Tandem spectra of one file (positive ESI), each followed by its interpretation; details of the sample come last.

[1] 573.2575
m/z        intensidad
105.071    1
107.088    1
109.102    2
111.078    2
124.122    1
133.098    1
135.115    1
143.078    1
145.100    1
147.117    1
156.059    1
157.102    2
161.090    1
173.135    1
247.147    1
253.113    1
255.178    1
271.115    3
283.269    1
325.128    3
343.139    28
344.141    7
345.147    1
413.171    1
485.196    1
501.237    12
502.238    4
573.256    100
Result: By mass alone: 157.102 C12H13+, 109.102 C8H13+. Elutes at 35.2 min.

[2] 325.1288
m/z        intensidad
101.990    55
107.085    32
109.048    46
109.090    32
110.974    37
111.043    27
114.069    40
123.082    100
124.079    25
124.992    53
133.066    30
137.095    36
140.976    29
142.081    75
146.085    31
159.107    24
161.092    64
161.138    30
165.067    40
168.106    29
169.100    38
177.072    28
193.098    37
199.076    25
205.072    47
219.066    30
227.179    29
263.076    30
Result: By mass alone: 161.092 C6H13N2O3+. Elutes at 35.2 min.

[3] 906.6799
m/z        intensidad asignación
100.081    2
115.076    23         C6H11O2+
117.091    100        C6H13O2+
118.094    8
133.083    2
175.133    25         C9H19O3+
176.137    4
227.128    3
233.178    8
234.183    2
270.277    2
Result: Likely CC(O)COC(C)COC(C)COC(C)COC(C)COC(C)COC(C)COC(C)COC(C)COC(C)COC(C)COC(C)COC(C)COC(C)COC(C)CO (C45H92O16, [M+NH4]+). Class: Organooxygen compounds. (p = 0.73). Elutes at 35.3 min.
Structure candidates for C45H92O16 [M+NH4]+, most likely first: CC(O)COC(C)COC(C)COC(C)COC(C)COC(C)COC(C)COC(C)COC(C)COC(C)COC(C)COC(C)COC(C)COC(C)COC(C)CO 73%; none of these 27%

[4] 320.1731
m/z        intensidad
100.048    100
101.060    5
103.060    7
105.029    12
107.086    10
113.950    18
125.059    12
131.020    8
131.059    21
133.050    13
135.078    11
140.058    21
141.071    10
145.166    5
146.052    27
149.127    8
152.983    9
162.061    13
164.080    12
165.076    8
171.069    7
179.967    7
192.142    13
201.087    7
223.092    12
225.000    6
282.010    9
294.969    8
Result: By mass alone: 141.071 C11H9+, 107.086 C8H11+, 101.060 C5H9O2+. Elutes at 35.3 min.

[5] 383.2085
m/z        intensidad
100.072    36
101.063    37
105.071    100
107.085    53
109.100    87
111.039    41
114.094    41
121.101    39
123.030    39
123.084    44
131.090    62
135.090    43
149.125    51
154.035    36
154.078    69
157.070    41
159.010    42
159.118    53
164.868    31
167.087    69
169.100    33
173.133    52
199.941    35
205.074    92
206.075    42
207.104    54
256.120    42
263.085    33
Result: Tentative composition C20H31O7+. Some main peaks are unassigned, so the spectrum may be mixed. Elutes at 35.4 min.

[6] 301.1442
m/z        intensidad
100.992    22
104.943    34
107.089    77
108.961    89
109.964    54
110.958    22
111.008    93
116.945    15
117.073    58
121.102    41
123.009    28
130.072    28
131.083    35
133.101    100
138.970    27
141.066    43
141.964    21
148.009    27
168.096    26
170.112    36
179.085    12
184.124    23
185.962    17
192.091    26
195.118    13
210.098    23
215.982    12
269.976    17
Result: By mass alone: 141.066 C6H9N2O2+, 121.102 C9H13+, 111.008 C5H3O3+. Elutes at 35.4 min.

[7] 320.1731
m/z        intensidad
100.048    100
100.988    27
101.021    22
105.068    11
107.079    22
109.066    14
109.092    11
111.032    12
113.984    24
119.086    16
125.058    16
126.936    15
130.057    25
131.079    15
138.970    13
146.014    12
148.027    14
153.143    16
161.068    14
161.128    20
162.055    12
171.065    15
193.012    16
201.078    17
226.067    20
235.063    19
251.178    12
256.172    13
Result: By mass alone: 119.086 C9H11+. Elutes at 35.4 min.

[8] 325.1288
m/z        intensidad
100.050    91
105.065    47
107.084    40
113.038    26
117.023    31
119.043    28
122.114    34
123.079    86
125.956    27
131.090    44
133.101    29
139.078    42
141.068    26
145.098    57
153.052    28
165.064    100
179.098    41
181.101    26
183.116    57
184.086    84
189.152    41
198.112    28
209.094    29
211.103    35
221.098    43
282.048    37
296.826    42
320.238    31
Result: By mass alone: 145.098 C6H13N2O2+. Elutes at 35.4 min.

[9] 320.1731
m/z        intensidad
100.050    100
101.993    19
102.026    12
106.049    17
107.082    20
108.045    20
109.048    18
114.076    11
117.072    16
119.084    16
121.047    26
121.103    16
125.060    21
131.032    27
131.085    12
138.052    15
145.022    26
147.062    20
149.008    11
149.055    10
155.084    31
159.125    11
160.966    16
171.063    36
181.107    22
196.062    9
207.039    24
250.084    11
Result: By mass alone: 159.125 C6H15N4O+, 108.045 C6H6NO+, 107.082 C3H11N2O2+. Elutes at 35.5 min.

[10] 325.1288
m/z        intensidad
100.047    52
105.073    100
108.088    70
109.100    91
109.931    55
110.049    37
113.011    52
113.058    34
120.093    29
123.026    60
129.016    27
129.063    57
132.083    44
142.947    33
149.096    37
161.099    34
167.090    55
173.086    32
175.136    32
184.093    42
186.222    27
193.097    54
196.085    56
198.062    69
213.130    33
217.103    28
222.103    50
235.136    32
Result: Losses from the precursor: C5H7NO3 to 196.085, C6H8O6 to 149.096. Elutes at 35.5 min.

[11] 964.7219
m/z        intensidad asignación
101.098    11
115.076    21         C6H11O2+
117.091    100        C6H13O2+
118.094    4
133.088    3
137.096    3
175.135    18
176.141    2
187.108    2
195.069    3
197.089    3
233.180    8
251.181    3
255.102    2
290.226    2
291.225    2
307.265    3
309.281    4
317.208    3
325.124    2
393.087    2
493.351    2
530.453    3
929.523    2
Result: Likely CC(O)COC(C)COC(C)COC(C)COC(C)COC(C)COC(C)COC(C)COC(C)COC(C)COC(C)COC(C)COC(C)COC(C)COC(C)COC(C)CO (C48H98O17, [M+NH4]+). Class: Organooxygen compounds. (p = 0.71). Elutes at 35.6 min.
Structure candidates for C48H98O17 [M+NH4]+, most likely first: CC(O)COC(C)COC(C)COC(C)COC(C)COC(C)COC(C)COC(C)COC(C)COC(C)COC(C)COC(C)COC(C)COC(C)COC(C)COC(C)CO 71%; none of these 29%

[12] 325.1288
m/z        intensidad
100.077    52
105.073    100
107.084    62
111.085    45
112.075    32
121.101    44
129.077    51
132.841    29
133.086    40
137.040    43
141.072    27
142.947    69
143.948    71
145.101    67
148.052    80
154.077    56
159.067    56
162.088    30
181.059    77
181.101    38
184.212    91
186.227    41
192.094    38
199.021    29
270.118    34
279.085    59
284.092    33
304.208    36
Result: By mass alone: 159.067 C8H7N4+, 133.086 C6H13O3+. Often a marker: 133.086 (polyethylene glycol unit); isomers are possible. Elutes at 35.8 min.

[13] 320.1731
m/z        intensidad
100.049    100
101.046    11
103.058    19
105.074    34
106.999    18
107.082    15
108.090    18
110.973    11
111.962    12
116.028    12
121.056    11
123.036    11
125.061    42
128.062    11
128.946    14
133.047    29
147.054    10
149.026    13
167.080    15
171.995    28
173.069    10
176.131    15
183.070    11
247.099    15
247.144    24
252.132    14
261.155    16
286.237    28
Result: By mass alone: 107.082 C3H11N2O2+. Elutes at 35.8 min.

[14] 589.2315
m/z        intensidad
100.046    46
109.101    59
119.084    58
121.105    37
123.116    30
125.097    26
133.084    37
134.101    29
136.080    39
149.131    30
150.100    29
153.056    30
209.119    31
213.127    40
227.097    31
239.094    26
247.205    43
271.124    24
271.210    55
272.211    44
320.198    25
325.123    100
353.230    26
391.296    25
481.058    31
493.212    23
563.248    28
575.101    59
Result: By mass alone: 125.097 C8H13O+. Elutes at 35.8 min.

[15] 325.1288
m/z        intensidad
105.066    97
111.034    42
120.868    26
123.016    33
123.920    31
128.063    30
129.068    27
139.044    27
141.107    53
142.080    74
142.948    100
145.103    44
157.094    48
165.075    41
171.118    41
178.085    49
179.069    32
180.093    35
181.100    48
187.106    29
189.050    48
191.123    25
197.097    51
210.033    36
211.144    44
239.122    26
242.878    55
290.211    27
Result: Losses from the precursor: C6H10O4 to 179.069. By mass alone: 105.066 C3H9N2O2+. Elutes at 35.9 min.

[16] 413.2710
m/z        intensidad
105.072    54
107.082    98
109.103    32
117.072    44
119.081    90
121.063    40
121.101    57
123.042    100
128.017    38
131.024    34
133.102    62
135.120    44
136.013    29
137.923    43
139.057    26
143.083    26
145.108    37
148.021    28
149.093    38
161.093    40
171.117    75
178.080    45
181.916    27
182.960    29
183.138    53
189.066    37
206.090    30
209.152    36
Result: By mass alone: 171.117 C13H15+, 161.093 C6H13N2O3+, 149.093 C5H13N2O3+, 143.083 C6H11N2O2+, 133.102 C10H13+, 107.082 C3H11N2O2+. Elutes at 36.0 min.

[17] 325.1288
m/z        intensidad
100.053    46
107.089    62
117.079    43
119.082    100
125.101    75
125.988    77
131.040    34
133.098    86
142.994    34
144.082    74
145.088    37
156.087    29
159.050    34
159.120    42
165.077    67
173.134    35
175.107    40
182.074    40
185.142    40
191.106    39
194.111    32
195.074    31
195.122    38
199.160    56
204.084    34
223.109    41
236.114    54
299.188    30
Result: By mass alone: 133.098 C5H13N2O2+, 119.082 C4H11N2O2+. Elutes at 36.0 min.

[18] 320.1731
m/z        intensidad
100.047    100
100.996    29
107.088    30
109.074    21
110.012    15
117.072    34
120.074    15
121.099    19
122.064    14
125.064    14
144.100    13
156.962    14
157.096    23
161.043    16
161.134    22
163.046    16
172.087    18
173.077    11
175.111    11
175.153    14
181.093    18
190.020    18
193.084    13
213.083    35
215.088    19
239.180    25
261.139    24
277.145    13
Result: By mass alone: 172.087 C10H10N3+. Elutes at 36.0 min.

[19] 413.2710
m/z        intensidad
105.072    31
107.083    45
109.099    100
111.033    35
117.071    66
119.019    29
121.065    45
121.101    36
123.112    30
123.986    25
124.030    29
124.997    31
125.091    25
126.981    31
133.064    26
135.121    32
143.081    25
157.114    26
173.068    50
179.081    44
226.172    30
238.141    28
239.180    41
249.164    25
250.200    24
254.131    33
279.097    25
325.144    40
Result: By mass alone: 121.101 C9H13+, 121.065 C8H9O+. Elutes at 36.1 min.

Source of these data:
Listed for the study as a whole: Human, Rat, Mouse, Monkey
Instrument: 6530 QTOF/MS
Sample metadata: material: liver microsomes; time: 4 h
Title: sildenafil citrate in vitro metabolism data at human, rat, mouse, monkey, dog microsome
MassIVE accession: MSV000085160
